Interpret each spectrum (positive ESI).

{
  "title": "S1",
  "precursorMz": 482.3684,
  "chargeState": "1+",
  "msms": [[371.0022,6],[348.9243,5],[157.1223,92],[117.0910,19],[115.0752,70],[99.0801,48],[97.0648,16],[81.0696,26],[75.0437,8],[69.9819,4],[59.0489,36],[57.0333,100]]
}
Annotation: Likely formula C24H48O8 ([M+NH4]+, ion C24H52NO8+). Class: Organooxygen compounds. Elutes at 996 s.
Ranked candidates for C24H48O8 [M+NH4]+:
- 22% C=CCOCC(C)OCC(C)OCC(C)OCC(C)OCC(C)OCC(C)OCC(C)O (in silico)
- 78% something else

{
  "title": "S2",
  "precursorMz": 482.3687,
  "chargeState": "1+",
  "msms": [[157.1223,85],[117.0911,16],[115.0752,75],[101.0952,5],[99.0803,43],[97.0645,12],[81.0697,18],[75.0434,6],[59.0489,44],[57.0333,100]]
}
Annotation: Likely formula C24H48O8 ([M+NH4]+, ion C24H52NO8+). Elutes at 997 s.
Ranked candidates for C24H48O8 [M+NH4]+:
- 22% C=CCOCC(C)OCC(C)OCC(C)OCC(C)OCC(C)OCC(C)OCC(C)O (in silico)
- 78% something else

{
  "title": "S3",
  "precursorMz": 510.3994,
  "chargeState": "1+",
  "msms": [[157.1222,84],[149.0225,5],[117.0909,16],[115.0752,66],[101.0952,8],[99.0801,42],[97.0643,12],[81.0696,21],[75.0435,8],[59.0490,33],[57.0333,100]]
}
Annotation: Likely formula C26H52O8 ([M+NH4]+, ion C26H56NO8+). Class: Organooxygen compounds. Elutes at 1003 s.
Ranked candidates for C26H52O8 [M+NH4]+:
- 8% C=CCOCC(C)OCC(C)OCC(C)OCC(C)OCC(C)OCC(C)OCC(C)OCC (in silico)
- 4% C=CCOC(C)COC(C)COC(C)COC(C)COC(C)COC(C)COC(C)COCC (in silico)
- 88% something else

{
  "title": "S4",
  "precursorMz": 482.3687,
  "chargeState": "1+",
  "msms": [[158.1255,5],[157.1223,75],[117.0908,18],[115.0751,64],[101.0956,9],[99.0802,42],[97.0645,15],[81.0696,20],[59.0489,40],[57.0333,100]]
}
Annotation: Likely formula C24H48O8 ([M+NH4]+, ion C24H52NO8+). Class: Organooxygen compounds. Elutes at 1006 s.
Ranked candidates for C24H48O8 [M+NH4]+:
- 22% C=CCOCC(C)OCC(C)OCC(C)OCC(C)OCC(C)OCC(C)OCC(C)O (in silico)
- 78% something else

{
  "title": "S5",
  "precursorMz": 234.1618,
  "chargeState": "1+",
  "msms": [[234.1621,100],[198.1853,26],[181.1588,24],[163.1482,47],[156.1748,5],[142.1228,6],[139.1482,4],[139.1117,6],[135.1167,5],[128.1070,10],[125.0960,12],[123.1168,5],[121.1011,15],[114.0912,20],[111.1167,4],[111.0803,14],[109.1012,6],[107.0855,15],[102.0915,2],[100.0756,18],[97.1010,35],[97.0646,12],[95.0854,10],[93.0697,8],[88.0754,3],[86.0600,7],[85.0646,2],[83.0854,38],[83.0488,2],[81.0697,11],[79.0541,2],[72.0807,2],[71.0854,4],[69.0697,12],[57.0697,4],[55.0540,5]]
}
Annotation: Mass differences fit HCl to 198.1853. Ion formula probably C12H25ClNO+. Elutes at 1006 s.

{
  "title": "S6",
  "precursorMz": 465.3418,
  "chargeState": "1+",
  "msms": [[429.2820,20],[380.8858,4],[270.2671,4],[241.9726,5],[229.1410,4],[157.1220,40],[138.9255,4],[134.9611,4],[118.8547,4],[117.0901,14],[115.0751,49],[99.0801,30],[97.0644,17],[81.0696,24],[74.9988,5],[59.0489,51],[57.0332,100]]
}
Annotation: Likely formula C24H48O8 ([M+H]+, ion C24H49O8+). Class: Organooxygen compounds. Elutes at 1009 s.
Ranked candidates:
- 16% C=CCOCC(C)OCC(C)OCC(C)OCC(C)OCC(C)OCC(C)OCC(C)O as [M+H]+ (in silico)
- 10% PPG (8), CC(O)COC(C)COC(C)COC(C)COC(C)COC(C)COC(C)COC(C)CO as [M+H-H2O]+
- 74% something else

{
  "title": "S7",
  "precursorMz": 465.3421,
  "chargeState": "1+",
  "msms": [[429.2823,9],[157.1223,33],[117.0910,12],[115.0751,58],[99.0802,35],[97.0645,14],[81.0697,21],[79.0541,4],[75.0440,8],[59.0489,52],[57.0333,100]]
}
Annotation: Likely formula C24H48O8 ([M+H]+, ion C24H49O8+). Class: Organooxygen compounds. Elutes at 1011 s.
Ranked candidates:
- 16% C=CCOCC(C)OCC(C)OCC(C)OCC(C)OCC(C)OCC(C)OCC(C)O as [M+H]+ (in silico)
- 10% PPG (8), CC(O)COC(C)COC(C)COC(C)COC(C)COC(C)COC(C)COC(C)CO as [M+H-H2O]+
- 74% something else

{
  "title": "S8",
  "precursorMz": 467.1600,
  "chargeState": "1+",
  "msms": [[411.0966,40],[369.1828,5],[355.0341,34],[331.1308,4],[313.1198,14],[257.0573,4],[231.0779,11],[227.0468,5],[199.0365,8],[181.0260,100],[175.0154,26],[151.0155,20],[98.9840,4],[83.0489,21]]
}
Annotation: Mass differences fit C4H8 to 411.0966. Ion formula probably C19H33O9P2+. Elutes at 1011 s.

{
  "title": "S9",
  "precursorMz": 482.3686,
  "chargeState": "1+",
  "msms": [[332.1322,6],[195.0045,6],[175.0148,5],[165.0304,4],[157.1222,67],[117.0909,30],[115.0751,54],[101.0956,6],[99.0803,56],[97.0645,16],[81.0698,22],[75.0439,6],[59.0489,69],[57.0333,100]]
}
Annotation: Likely formula C24H48O8 ([M+NH4]+, ion C24H52NO8+). Class: Organooxygen compounds. Elutes at 1013 s.
Ranked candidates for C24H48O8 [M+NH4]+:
- 22% C=CCOCC(C)OCC(C)OCC(C)OCC(C)OCC(C)OCC(C)OCC(C)O (in silico)
- 78% something else

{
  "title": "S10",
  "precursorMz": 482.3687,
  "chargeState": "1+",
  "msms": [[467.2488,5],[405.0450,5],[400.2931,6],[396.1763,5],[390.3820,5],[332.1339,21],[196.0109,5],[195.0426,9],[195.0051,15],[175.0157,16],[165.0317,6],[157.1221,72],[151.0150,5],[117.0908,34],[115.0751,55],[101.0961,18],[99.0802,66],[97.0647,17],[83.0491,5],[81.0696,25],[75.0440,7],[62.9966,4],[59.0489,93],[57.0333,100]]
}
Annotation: Likely formula C24H48O8 ([M+NH4]+, ion C24H52NO8+). Elutes at 1015 s.
Ranked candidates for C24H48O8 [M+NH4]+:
- 22% C=CCOCC(C)OCC(C)OCC(C)OCC(C)OCC(C)OCC(C)OCC(C)O (in silico)
- 78% something else

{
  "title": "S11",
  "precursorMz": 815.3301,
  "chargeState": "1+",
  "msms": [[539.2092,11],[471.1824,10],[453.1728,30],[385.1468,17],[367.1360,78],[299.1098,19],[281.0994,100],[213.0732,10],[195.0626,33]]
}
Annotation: Likely CC(O)CC(=O)OC(C)CC(=O)OC(C)CC(=O)OC(C)CC(=O)OC(C)CC(=O)OC(C)CC(=O)OC(C)CC(=O)OC(C)CC(=O)OC(C)CC(=O)O (C36H56O19, [M+Na]+). Class: Carboxylic acids and derivatives. Elutes at 1018 s.
Ranked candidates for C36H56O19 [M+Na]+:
- 79% CC(O)CC(=O)OC(C)CC(=O)OC(C)CC(=O)OC(C)CC(=O)OC(C)CC(=O)OC(C)CC(=O)OC(C)CC(=O)OC(C)CC(=O)OC(C)CC(=O)O
- 21% something else

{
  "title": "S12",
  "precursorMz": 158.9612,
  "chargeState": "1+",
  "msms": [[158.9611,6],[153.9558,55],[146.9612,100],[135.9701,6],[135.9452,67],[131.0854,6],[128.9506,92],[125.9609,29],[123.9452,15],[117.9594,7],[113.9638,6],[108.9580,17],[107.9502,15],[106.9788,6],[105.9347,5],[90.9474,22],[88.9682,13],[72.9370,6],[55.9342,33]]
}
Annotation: Likely inorganic or metal-containing ion. Elutes at 1022 s.

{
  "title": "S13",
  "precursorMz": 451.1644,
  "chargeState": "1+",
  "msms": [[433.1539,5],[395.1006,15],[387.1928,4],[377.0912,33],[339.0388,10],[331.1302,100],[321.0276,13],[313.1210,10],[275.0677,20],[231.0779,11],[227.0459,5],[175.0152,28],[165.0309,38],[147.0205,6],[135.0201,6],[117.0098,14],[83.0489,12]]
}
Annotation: Mass differences fit C4H8 to 395.1006. Ion formula probably C19H33O8P2+. Elutes at 1024 s.

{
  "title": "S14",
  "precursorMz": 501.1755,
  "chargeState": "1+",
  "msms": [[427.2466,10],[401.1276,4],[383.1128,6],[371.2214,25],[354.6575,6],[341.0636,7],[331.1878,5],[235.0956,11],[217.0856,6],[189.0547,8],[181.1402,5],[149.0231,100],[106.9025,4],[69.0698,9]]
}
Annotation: Ion formula probably C26H29O10+. Elutes at 1028 s.

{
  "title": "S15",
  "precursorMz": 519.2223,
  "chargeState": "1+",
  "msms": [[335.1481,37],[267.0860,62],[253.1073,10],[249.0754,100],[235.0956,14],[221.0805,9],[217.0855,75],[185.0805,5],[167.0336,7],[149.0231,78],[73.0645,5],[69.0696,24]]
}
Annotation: Low-mass fragments fit 69.0696 C5H9+. Tentative formulas, best first: C27H35O10+ (95% of fragment height). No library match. Elutes at 1036 s.

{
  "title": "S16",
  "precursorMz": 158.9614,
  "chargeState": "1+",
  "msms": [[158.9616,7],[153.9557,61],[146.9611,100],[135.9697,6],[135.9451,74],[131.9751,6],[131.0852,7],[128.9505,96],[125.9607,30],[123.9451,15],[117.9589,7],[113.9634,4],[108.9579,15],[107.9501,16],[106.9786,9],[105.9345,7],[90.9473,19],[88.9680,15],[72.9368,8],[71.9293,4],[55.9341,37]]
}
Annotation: Likely inorganic or metal-containing ion. Elutes at 1038 s.

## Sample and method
Source given for the study: environmental samples
Instrument: Q Exactive
Preparation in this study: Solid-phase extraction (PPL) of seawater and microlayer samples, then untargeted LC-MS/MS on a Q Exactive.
This injection: extract: solid-phase extraction (PPL); setting: seaspray mesocosm; material: sea surface microlayer
Title: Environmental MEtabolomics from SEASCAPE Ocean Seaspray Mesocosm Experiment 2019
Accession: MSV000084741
